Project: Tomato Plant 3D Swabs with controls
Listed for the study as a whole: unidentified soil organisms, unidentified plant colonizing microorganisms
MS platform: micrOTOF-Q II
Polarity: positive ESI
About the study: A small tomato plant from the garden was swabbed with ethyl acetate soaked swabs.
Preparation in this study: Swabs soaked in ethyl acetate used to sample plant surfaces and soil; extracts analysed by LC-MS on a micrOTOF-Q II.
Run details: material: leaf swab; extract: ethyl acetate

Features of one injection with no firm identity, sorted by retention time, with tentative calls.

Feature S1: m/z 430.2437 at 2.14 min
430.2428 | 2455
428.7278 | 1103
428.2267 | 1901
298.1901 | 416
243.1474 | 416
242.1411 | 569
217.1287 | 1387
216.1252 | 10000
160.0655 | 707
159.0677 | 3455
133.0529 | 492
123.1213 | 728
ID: Likely COC(=O)CCC(=O)OCCN1C(C)(C)CC(OC(=O)CCC(=O)OC)CC1(C)C (C21H35NO8, [M+H]+). Confidence 0.75.
Peak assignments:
m/z 159.0677 C7H11O4+ (*CCOC(=O)CCC(=O)OC)
m/z 216.1252 C10H18NO4+
m/z 242.1411 C12H20NO4+
m/z 298.1901 C12H28NO7+
m/z 430.2428 precursor
Candidates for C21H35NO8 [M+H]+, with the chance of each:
COC(=O)CCC(=O)OCCN1C(C)(C)CC(OC(=O)CCC(=O)OC)CC1(C)C, p=75%
other, p=25%

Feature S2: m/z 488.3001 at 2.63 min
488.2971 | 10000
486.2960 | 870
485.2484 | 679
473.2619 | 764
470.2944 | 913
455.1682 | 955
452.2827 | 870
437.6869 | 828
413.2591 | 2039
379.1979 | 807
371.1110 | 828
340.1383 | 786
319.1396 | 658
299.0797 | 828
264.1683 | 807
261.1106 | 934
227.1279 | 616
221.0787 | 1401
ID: Composition C26H43NNaO6+; not identified further. This ion alone may not settle the call.

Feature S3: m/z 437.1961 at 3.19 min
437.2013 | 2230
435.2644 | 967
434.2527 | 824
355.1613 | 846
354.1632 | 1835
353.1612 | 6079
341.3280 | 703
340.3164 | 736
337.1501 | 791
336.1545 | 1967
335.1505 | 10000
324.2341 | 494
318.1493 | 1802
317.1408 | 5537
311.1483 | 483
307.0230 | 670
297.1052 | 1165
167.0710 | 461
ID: Best ion formula, uncertain: C22H25N6O4+. Confidence 0.65.
Peak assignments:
m/z 167.0710 C9H11O3+
m/z 297.1052 C20H13N2O+
m/z 353.1612 C19H21N4O3+ (loss of C3H4N2O)

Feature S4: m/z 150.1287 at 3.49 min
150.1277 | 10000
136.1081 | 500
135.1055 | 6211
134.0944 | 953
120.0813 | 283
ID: Best ion formula, uncertain: C10H16N+. Confidence 0.90.
Peak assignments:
m/z 120.0813 C8H10N+ (loss of C2H6)
m/z 150.1277 precursor

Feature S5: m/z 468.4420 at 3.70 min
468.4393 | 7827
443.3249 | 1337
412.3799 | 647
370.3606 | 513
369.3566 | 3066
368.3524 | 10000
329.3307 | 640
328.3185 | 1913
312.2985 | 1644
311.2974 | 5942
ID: [M+H]+ of C29H57NO3; a weak lead is CCCCCCCCCCCCCCCCCC(=O)OCCN1C(C)(C)CC(O)CC1(C)C or something close to it. Confidence 0.61.
Peak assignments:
m/z 311.2974 C20H39O2+
m/z 368.3524 C23H46NO2+
m/z 412.3799 C25H50NO3+ (loss of C4H8)
m/z 468.4393 precursor
Candidates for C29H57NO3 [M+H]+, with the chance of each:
CCCCCCCCCCCCCCCCCC(=O)OCCN1C(C)(C)CC(O)CC1(C)C, p=61%
other, p=39%

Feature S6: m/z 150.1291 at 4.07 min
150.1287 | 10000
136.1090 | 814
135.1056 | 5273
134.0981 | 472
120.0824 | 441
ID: Best ion formula, uncertain: C10H16N+. Confidence 0.90.
Peak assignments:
m/z 120.0824 C8H10N+ (loss of C2H6)
m/z 134.0981 C9H12N+ (loss of CH4)
m/z 150.1287 precursor

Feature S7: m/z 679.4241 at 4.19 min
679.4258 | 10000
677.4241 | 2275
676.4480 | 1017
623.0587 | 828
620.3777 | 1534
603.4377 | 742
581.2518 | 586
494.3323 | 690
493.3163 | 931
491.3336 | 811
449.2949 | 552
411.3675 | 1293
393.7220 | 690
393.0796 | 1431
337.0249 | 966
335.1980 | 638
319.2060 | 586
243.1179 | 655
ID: Best ion formula, uncertain: C39H60NaO8+. This ion alone may not settle the call.

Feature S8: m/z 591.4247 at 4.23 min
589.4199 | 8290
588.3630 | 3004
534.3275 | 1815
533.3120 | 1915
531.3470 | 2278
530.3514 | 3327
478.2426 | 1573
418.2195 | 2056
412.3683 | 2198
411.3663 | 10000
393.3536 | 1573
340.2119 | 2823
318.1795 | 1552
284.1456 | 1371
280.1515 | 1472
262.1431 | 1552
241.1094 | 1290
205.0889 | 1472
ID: Best ion formula, uncertain: C35H59O7+.

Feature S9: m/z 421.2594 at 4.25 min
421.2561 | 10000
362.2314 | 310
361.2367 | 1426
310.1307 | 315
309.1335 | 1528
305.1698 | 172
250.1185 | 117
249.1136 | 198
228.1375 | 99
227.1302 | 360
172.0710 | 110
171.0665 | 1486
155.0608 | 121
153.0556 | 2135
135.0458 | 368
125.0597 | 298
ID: Likely formula C22H38O6 ([M+Na]+, ion C22H38NaO6+). Confidence 0.75.
Peak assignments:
m/z 135.0458 C8H7O2+
m/z 153.0556 C8H9O3+
m/z 171.0665 C8H11O4+
m/z 227.1302 C12H19O4+
m/z 249.1136 C12H18NaO4+
m/z 309.1335 C14H22NaO6+
m/z 361.2367 C20H34NaO4+ (loss of C2H4O2)
m/z 421.2561 precursor

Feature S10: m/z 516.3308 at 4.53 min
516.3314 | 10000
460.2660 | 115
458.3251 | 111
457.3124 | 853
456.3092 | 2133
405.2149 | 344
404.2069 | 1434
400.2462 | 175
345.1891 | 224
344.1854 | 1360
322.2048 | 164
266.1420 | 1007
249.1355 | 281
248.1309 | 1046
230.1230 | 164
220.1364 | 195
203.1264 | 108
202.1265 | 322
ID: Likely formula C28H47NO6 ([M+Na]+, ion C28H47NNaO6+). This scan alone may not settle the call. Confidence 0.79.
Peak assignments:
m/z 203.1264 C10H19O4+
m/z 220.1364 C13H18NO2+
m/z 248.1309 C14H18NO3+
m/z 266.1420 C14H20NO4+
m/z 322.2048 C18H28NO4+
m/z 344.1854 C18H27NNaO4+
m/z 400.2462 C22H35NNaO4+
m/z 404.2069 C20H31NNaO6+
m/z 456.3092 C26H43NNaO4+ (loss of C2H4O2)
m/z 460.2660 C24H39NNaO6+ (loss of C4H8)
m/z 516.3314 precursor

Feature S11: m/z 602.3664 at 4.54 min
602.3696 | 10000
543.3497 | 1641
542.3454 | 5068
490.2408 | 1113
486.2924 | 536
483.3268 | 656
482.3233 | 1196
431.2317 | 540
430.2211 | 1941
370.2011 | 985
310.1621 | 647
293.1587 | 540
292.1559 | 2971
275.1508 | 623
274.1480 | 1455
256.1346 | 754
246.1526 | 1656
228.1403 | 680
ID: Best ion formula, uncertain: C32H53NNaO8+. Confidence 0.63.
Peak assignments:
m/z 228.1403 C15H18NO+
m/z 246.1526 C15H20NO2+
m/z 274.1480 C16H20NO3+
m/z 370.2011 C20H29NNaO4+
m/z 430.2211 C22H33NNaO6+
m/z 483.3268 C25H48NaO7+
m/z 490.2408 C24H37NNaO8+
m/z 542.3454 C30H49NNaO6+ (loss of C2H4O2)
m/z 602.3696 precursor

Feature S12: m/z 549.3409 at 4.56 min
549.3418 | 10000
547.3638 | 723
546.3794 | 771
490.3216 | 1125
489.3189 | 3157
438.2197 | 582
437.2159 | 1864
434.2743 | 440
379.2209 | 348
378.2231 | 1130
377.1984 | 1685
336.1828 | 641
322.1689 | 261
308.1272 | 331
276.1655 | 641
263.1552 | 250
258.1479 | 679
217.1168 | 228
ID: Best ion formula, uncertain: C29H50NaO8+. Confidence 0.51.
Peak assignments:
m/z 377.1984 C19H30NaO6+
m/z 437.2159 C21H34NaO8+
m/z 489.3189 C27H46NaO6+ (loss of C2H4O2)
m/z 549.3418 precursor

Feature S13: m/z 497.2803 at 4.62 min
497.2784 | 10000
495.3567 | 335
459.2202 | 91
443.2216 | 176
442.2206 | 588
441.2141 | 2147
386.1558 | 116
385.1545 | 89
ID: [M+Na]+ of C28H43O4P; best candidate, uncertain: bis(2,4-ditert-butylphenyl) hydrogen phosphate, CC(C)(C)c1ccc(OP(=O)(O)Oc2ccc(C(C)(C)C)cc2C(C)(C)C)c(C(C)(C)C)c1. This ion alone may not settle the call. Confidence 0.53.
Peak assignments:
m/z 385.1545 C20H27NaO4P+
m/z 441.2141 C24H35NaO4P+ (loss of C4H8)
m/z 497.2784 precursor

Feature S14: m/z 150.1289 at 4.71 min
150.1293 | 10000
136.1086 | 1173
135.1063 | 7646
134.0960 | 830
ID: Best ion formula, uncertain: C10H16N+. Confidence 0.90.
Peak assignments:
m/z 134.0960 C9H12N+ (loss of CH4)
m/z 150.1293 precursor

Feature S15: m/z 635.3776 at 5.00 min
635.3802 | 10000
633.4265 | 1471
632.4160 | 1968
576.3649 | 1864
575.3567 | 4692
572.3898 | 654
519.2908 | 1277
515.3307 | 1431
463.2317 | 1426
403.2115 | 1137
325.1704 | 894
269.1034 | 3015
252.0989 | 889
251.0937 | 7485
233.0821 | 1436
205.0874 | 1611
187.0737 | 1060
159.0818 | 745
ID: Best ion formula, uncertain: C33H56NaO10+. This scan alone may not settle the call. Confidence 0.71.
Peak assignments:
m/z 159.0818 C11H11O+
m/z 187.0737 C10H12NaO2+
m/z 205.0874 C12H13O3+
m/z 251.0937 C13H15O5+
m/z 403.2115 C21H32NaO6+
m/z 463.2317 C23H36NaO8+
m/z 515.3307 C29H48NaO6+
m/z 519.2908 C27H44NaO8+
m/z 575.3567 C31H52NaO8+ (loss of C2H4O2)
m/z 635.3802 precursor

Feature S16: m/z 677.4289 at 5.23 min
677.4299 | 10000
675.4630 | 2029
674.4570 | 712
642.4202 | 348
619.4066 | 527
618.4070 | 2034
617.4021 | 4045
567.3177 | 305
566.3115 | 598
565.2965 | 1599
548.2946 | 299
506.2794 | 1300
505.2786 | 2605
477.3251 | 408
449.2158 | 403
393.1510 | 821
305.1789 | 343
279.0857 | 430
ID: Best ion formula, uncertain: C36H62NaO10+. Confidence 0.66.
Peak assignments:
m/z 305.1789 C18H25O4+
m/z 393.1510 C18H26NaO8+
m/z 449.2158 C22H34NaO8+
m/z 505.2786 C26H42NaO8+
m/z 565.2965 C28H46NaO10+
m/z 617.4021 C34H58NaO8+ (loss of C2H4O2)
m/z 677.4299 precursor

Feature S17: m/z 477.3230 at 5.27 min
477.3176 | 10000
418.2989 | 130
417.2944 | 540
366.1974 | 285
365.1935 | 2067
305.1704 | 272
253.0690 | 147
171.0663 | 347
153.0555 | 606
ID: Likely formula C26H46O6 ([M+Na]+, ion C26H46NaO6+). This scan alone may not settle the call. Confidence 0.79.
Peak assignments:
m/z 153.0555 C8H9O3+
m/z 171.0663 C8H11O4+
m/z 305.1704 C16H26NaO4+
m/z 365.1935 C18H30NaO6+
m/z 477.3176 precursor

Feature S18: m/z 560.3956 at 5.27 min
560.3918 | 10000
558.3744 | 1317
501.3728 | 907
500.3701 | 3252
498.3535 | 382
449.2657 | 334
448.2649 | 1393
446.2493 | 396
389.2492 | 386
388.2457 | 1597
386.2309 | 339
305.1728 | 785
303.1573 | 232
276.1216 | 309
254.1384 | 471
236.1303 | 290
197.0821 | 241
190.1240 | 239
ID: Likely formula C31H55NO6 ([M+Na]+, ion C31H55NNaO6+). Confidence 0.83.
Peak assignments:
m/z 190.1240 C12H16NO+
m/z 197.0821 C10H13O4+
m/z 236.1303 C13H18NO3+
m/z 386.2309 C21H33NNaO4+
m/z 388.2457 C21H35NNaO4+
m/z 446.2493 C23H37NNaO6+
m/z 448.2649 C23H39NNaO6+
m/z 498.3535 C29H49NNaO4+ (loss of C2H6O2)
m/z 500.3701 C29H51NNaO4+ (loss of C2H4O2)
m/z 560.3918 precursor

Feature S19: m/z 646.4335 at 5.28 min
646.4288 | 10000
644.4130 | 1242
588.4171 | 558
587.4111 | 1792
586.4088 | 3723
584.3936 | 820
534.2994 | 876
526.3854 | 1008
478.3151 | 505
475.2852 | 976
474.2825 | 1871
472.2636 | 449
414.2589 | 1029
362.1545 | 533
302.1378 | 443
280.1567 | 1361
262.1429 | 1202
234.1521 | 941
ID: Best ion formula, uncertain: C35H61NNaO8+. Confidence 0.69.
Peak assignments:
m/z 234.1521 C14H20NO2+
m/z 280.1567 C15H22NO4+
m/z 472.2636 C25H39NNaO6+
m/z 474.2825 C25H41NNaO6+
m/z 586.4088 C33H57NNaO6+ (loss of C2H4O2)
m/z 646.4288 precursor

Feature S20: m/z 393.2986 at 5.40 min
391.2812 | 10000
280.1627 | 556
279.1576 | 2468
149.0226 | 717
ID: Best ion formula, uncertain: C24H41O4+.

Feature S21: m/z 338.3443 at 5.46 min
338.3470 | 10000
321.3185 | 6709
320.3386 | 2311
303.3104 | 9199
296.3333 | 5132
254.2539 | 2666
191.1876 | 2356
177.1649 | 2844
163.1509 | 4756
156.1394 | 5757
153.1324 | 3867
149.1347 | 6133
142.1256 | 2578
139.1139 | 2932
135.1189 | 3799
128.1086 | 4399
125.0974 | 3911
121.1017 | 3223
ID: Best ion formula, uncertain: C22H44NO+.

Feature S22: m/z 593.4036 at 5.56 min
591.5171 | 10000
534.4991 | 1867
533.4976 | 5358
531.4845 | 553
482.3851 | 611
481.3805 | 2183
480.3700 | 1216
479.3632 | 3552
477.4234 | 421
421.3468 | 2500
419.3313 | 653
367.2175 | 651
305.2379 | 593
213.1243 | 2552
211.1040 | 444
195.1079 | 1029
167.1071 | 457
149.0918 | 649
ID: Best ion formula, uncertain: C32H58NaO8+. This scan alone may not settle the call.

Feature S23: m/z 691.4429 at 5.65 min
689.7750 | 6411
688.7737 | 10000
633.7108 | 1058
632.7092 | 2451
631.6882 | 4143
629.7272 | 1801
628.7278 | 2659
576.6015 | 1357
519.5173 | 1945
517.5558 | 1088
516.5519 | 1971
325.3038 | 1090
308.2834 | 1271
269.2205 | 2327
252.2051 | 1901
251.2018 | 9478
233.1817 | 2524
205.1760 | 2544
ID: Best ion formula, uncertain: C37H64NaO10+. This scan alone may not settle the call. Some main peaks are unassigned, so the spectrum may be mixed.

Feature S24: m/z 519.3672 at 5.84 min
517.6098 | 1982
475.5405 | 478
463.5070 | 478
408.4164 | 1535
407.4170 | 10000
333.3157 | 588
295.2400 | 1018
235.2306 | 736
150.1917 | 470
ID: Best ion formula, uncertain: C29H52NaO6+. This scan alone may not settle the call.

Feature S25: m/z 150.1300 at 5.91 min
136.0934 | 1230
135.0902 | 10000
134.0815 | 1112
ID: Best ion formula, uncertain: C10H16N+. This scan alone may not settle the call.
